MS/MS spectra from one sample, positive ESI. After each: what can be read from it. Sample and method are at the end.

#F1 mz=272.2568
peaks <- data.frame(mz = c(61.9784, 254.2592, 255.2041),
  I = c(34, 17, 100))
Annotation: Best ion formula, uncertain: C16H34NO2+. Some main peaks are unassigned, so the spectrum may be mixed. It comes off at 18.1 min.

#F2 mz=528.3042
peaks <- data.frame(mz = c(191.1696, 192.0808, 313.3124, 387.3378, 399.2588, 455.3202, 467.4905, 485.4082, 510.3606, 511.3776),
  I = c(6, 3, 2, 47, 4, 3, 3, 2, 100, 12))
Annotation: Ion formula C27H47NO7P+; adduct and structure open. This scan alone may not settle the call. Some main peaks are unassigned, so the spectrum may be mixed. It comes off at 18.1 min.

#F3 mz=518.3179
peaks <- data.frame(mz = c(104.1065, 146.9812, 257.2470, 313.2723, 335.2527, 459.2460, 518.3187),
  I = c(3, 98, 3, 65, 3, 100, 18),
  assignment = c(NA, "C2H5NaO4P+", NA, "C19H37O3+", NA, "C21H41NaO7P+", "C24H50NNaO7P+ precursor"))
Annotation: Tentatively the lipid LPC 16:0 (C24H50NO7P, [M+Na]+). It comes off at 18.1 min.

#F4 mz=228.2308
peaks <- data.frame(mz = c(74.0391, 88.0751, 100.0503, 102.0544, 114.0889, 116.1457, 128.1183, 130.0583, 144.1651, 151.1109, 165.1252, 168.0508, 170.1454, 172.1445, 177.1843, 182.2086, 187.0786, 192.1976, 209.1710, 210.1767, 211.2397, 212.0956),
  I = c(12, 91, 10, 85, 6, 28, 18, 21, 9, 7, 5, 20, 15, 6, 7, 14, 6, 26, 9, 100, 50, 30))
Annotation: Best ion formula, uncertain: C14H30NO+. This scan alone may not settle the call. Some main peaks are unassigned, so the spectrum may be mixed. It comes off at 18.2 min.

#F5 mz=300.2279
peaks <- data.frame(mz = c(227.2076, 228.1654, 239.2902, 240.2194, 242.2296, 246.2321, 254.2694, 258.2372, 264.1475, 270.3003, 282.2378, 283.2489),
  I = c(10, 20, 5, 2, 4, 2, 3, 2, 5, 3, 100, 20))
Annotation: Ion formula C18H31NNaO+; adduct and structure open. Another ion of the same compound would help confirm this. Some main peaks are unassigned, so the spectrum may be mixed. It comes off at 18.2 min.

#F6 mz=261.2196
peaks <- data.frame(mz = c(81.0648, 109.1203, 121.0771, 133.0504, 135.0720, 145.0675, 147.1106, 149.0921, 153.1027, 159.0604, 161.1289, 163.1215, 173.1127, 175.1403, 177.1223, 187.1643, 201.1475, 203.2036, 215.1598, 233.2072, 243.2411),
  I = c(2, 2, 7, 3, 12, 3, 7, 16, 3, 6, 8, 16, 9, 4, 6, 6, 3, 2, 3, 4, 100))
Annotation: Best ion formula, uncertain: C18H29O+. This scan alone may not settle the call. Some main peaks are unassigned, so the spectrum may be mixed. It comes off at 18.3 min.

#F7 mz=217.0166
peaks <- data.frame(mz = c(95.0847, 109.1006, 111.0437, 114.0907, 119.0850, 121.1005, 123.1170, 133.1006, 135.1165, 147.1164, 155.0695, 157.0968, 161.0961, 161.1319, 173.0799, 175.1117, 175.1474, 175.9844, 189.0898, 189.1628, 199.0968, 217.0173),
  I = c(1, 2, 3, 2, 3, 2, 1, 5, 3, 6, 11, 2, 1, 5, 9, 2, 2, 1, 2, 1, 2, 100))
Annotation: Fragments with one fitting formula: 111.0437 C6H7O2+. No formula scored well. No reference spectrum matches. It comes off at 18.3 min.

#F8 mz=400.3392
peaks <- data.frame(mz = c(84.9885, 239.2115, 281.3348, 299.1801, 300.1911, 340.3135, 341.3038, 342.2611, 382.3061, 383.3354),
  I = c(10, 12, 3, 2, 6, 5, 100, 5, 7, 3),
  assignment = c(NA, NA, NA, NA, NA, NA, "C21H41O3+", NA, NA, NA))
Annotation: Ion formula C23H46NO4+; adduct and structure open. This scan alone may not settle the call. It comes off at 18.6 min.

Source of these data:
Organism or sample type: Homo sapiens
MS platform: LTQ Orbitrap Velos
Preparation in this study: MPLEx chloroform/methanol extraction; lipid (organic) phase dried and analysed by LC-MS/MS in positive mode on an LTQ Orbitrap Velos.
Material: Calu-3 2B4 cells
Method: lipidomics, positive mode
Treatment: mock infection
Time: 7 hours
Data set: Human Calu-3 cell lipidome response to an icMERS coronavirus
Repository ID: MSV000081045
